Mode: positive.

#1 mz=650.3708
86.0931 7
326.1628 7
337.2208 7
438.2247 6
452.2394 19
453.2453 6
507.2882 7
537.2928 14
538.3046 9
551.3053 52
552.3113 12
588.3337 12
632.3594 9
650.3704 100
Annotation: Best ion formula, uncertain: C30H53N5NaO9+. A better scan would help confirm this. RT = 2.1 min.
Candidates for C30H53N5O9 [M+Na]+, with the chance of each: CCC(CC)NC(=O)NC(C(=O)NC(CC(=O)C(C)(C)C)C(=O)NC(CC(=O)O)C(=O)NC(CC(C)C)C(=O)O)C(C)(C)C, p=0.31; something else, p=0.69
Fragment ions: 438.2247 C21H32N3O7+; 632.3594 C30H51N5NaO8+; 650.3704 precursor

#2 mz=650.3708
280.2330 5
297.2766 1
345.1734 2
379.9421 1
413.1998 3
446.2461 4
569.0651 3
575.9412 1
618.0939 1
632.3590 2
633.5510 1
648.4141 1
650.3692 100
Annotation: Best ion formula, uncertain: C30H53N5NaO9+. A better scan would help confirm this. RT = 2.1 min.
Candidates for C30H53N5O9 [M+Na]+, with the chance of each: CCC(CC)NC(=O)NC(C(=O)NC(CC(=O)C(C)(C)C)C(=O)NC(CC(=O)O)C(=O)NC(CC(C)C)C(=O)O)C(C)(C)C, p=0.31; something else, p=0.69
Fragment ions: 297.2766 C19H37O2+; 632.3590 C30H51N5NaO8+; 650.3692 precursor

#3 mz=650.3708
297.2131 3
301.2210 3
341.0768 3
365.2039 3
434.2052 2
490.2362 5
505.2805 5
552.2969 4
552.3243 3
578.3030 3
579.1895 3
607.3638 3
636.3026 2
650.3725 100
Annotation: Best ion formula, uncertain: C30H53N5NaO9+. A better scan would help confirm this. RT = 2.1 min.
Candidates for C30H53N5O9 [M+Na]+, with the chance of each: CCC(CC)NC(=O)NC(C(=O)NC(CC(=O)C(C)(C)C)C(=O)NC(CC(=O)O)C(=O)NC(CC(C)C)C(=O)O)C(C)(C)C, p=0.15; something else, p=0.85
Fragment ions: 434.2052 C16H33N3NaO9+; 490.2362 C24H37NNaO8+; 578.3030 C27H45N3NaO9+; 607.3638 C29H52N4NaO8+; 650.3725 precursor

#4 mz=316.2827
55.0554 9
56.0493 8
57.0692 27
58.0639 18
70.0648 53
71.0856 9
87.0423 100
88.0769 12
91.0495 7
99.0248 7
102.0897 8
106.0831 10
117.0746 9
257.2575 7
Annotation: C18H38NO3+; most likely C18H37NO3 as [M+H]+. No structure assigned. A better scan would help confirm this. RT = 2.1 min.
Candidates for C18H34O3 [M+NH4]+, with the chance of each: FA 18:1+1O, CCCCCCCCC1OC1CCCCCCCC(=O)O, p=0.18; something else, p=0.82
Fragment ions: 55.0554 C4H7+; 56.0493 C3H6N+; 57.0692 C4H9+; 58.0639 C3H8N+; 70.0648 C4H8N+; 71.0856 C5H11+; 87.0423 C4H7O2+; 88.0769 C4H10NO+; 102.0897 C5H12NO+

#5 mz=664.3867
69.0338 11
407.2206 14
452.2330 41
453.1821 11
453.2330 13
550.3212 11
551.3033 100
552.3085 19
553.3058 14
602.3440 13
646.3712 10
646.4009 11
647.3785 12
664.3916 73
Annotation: Best ion formula, uncertain: C31H55N5NaO9+. Another ion of the same compound would help confirm this. RT = 2.2 min.
Fragment ions: 69.0338 C4H5O+; 407.2206 C17H36NaO9+; 602.3440 C30H49N3NaO8+; 646.3712 C31H53N5NaO8+; 664.3916 precursor

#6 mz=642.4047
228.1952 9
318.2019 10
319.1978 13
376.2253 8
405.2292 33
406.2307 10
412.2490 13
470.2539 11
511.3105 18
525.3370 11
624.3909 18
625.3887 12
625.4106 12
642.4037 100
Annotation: C31H56N5O9+; most likely C31H55N5O9 as [M+H]+. No structure assigned. RT = 2.2 min.
Candidates for C31H55N5O9 [M+H]+, with the chance of each: Stephensiolide D, CCCCCCCCCC(=O)NC1C(=O)NC(CO)C(=O)NC(CO)C(=O)NC(C(C)C)C(=O)NC(C(C)CC)C(=O)OC1C, p=0.38; something else, p=0.62
Fragment ions: 228.1952 C13H26NO2+; 318.2019 C14H28N3O5+; 376.2253 C20H30N3O4+; 412.2490 C18H38NO9+; 624.3909 C31H54N5O8+; 642.4037 precursor

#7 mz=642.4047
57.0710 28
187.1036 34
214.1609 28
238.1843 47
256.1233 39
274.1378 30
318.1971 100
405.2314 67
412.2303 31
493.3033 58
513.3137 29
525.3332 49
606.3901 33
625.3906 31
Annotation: Best ion formula, uncertain: C31H56N5O9+. RT = 2.2 min.
Candidates for C31H55N5O9 [M+H]+, with the chance of each: Stephensiolide D, CCCCCCCCCC(=O)NC1C(=O)NC(CO)C(=O)NC(CO)C(=O)NC(C(C)C)C(=O)NC(C(C)CC)C(=O)OC1C, p=0.38; CCCCCCC1OC(=O)CN=C(O)C(C(C)O)N=C(O)C(CO)N=C(O)C(C(C)C)N=C(O)C(CC(C)C)N(C)C(=O)C1C, p=0.08; something else, p=0.54
Fragment ions: 57.0710 C4H9+; 238.1843 C8H24N5O3+; 256.1233 C6H18N5O6+; 274.1378 C11H20N3O5+; 318.1971 C21H24N3+; 405.2314 C17H33N4O7+; 513.3137 C26H45N2O8+; 606.3901 C31H52N5O7+

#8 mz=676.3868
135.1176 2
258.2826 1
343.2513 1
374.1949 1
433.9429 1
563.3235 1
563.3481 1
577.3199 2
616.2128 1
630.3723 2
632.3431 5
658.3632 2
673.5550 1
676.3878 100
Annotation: Best ion formula, uncertain: C32H55N5NaO9+. Another ion of the same compound would help confirm this. RT = 2.2 min.
Fragment ions: 135.1176 C10H15+; 343.2513 C20H31N4O+; 632.3431 C31H51N3NaO9+; 676.3878 precursor

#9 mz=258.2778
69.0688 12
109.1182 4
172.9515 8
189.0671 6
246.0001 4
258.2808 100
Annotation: Best ion formula, uncertain: C16H36NO+. A better scan would help confirm this. RT = 2.2 min

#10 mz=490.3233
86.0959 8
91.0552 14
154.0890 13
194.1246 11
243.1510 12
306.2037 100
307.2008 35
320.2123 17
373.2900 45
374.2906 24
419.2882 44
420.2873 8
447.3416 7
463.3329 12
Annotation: C25H45N3NaO5+; most likely C25H45N3O5 as [M+Na]+. No structure assigned. A better scan would help confirm this. RT = 2.3 min.
Fragment ions: 86.0959 C5H12N+; 91.0552 C7H7+; 194.1246 C8H17N3NaO+; 373.2900 C21H41O5+; 374.2906 C20H40NO5+; 420.2873 C23H38N3O4+

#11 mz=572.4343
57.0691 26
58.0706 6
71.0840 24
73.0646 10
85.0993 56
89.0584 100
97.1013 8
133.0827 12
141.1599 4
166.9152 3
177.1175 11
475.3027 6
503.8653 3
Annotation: [M+NH4]+ of C28H58O10; a weak lead is CCCCCCCCCCOCCOCCOCCOCCOCCOCCOCCOCCOCCO or something close to it. RT = 2.3 min.
Candidates for C28H58O10 [M+NH4]+, with the chance of each: CCCCCCCCCCOCCOCCOCCOCCOCCOCCOCCOCCOCCO, p=0.51; CC(C)CCCCCCCOCCOCCOCCOCCOCCOCCOCCOCCOCCO, p=0.04; something else, p=0.45
Fragment ions: 57.0691 C4H9+; 71.0840 C5H11+; 73.0646 C4H9O+; 85.0993 C6H13+; 89.0584 C4H9O2+; 97.1013 C7H13+

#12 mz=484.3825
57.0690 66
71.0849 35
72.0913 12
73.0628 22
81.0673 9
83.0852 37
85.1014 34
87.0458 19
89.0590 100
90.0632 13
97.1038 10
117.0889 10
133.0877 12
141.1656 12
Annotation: [M+NH4]+ of C24H50O8; a weak lead is CCCCCCCCCCOCCOCCOCCOCCOCCOCCOCCO or something close to it. Likely class: Organooxygen compounds. RT = 2.4 min.
Candidates for C24H50O8 [M+NH4]+, with the chance of each: CCCCCCCCCCOCCOCCOCCOCCOCCOCCOCCO, p=0.62; something else, p=0.38
Fragment ions: 57.0690 C4H9+; 71.0849 C5H11+; 83.0852 C6H11+; 85.1014 C6H13+; 89.0590 C4H9O2+

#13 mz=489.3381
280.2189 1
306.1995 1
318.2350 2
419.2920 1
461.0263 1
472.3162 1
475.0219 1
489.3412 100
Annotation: Composition C24H50NaO8+; not identified further. Another ion of the same compound would help confirm this. RT = 2.4 min

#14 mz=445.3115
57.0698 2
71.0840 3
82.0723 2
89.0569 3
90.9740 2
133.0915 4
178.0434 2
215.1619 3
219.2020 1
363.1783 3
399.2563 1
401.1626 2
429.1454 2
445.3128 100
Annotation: Composition C22H46NaO7+; not identified further. Another ion of the same compound would help confirm this. RT = 2.4 min

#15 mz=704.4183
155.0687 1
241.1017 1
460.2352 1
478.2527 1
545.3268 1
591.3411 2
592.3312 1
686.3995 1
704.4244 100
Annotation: Best ion formula, uncertain: C34H59N5NaO9+. Another ion of the same compound would help confirm this. RT = 2.4 min

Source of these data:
Source: Antarctic bacteria
MS platform: Agilent QTOF
Sample metadata: treatment: untreated control; medium: IMA
Project: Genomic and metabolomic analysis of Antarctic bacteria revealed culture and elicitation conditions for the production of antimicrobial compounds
